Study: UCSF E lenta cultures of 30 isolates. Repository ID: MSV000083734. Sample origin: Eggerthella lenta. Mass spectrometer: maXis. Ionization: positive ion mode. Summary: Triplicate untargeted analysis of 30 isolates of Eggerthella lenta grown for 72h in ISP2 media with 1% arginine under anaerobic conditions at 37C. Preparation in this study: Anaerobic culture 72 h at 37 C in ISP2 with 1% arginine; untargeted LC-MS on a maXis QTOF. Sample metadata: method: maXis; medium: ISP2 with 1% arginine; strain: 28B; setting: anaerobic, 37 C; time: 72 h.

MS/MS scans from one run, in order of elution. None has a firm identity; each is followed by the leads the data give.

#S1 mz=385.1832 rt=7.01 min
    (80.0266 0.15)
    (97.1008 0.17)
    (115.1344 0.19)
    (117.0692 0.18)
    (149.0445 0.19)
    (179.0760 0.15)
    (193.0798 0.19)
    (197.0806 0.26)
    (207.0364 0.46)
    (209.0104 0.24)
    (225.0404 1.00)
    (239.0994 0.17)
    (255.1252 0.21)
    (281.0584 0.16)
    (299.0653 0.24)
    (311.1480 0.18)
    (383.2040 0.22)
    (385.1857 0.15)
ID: Likely siloxane background ion. This scan alone may not settle the call.

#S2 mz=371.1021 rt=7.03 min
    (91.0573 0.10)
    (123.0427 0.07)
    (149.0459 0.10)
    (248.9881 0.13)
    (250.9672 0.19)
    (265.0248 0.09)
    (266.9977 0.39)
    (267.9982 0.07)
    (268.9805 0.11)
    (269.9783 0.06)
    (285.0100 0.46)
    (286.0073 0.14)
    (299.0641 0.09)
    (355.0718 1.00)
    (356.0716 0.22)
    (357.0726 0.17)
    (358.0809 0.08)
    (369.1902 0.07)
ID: Likely siloxane background ion.

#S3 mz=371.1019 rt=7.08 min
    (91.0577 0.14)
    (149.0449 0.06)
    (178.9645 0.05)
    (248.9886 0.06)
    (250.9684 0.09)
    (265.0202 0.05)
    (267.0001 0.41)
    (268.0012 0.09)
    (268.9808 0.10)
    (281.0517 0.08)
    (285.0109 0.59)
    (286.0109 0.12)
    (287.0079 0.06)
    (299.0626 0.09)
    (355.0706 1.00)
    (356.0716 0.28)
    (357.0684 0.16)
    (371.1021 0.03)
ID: Likely siloxane background ion.

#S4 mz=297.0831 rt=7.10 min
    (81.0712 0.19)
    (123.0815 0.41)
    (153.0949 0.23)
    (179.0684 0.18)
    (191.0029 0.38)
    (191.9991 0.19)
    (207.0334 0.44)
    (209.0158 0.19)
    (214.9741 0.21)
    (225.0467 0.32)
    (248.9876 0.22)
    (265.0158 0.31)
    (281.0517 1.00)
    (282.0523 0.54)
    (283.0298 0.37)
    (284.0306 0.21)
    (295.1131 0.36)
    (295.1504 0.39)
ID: [M+Na]+ of C12H13F3N2O2; best candidate, uncertain: Fluzinamide, CNC(=O)N1CC(Oc2cccc(C(F)(F)F)c2)C1.

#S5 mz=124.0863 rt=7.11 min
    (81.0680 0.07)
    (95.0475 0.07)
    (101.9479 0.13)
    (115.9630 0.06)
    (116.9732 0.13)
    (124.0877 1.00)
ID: Composition C6H10N3+; not identified further. This scan alone may not settle the call.

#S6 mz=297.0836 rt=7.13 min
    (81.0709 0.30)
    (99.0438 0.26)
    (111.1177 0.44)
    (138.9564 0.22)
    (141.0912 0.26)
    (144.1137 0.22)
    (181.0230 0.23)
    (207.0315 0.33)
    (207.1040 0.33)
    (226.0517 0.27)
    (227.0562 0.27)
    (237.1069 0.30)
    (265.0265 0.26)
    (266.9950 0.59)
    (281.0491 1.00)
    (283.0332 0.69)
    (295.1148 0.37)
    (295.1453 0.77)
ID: Tentative composition C12H13F3N2NaO2+. This scan alone may not settle the call. Much of the strong signal is not assigned to this ion.

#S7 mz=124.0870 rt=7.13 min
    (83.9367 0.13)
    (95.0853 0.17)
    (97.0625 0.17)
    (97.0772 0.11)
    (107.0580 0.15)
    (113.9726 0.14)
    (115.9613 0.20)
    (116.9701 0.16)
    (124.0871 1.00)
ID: Ion C6H10N3+, likely [M+H]+ of C6H9N3; structure open.

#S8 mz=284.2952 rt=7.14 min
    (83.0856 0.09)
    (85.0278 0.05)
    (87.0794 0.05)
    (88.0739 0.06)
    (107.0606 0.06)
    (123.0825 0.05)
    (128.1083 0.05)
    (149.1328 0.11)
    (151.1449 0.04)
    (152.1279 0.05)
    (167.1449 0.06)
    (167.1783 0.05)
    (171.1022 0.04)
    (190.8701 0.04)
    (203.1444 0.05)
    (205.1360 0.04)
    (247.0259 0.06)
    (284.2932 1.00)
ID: Small ions: 83.0856 C6H11+. No confident formula. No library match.
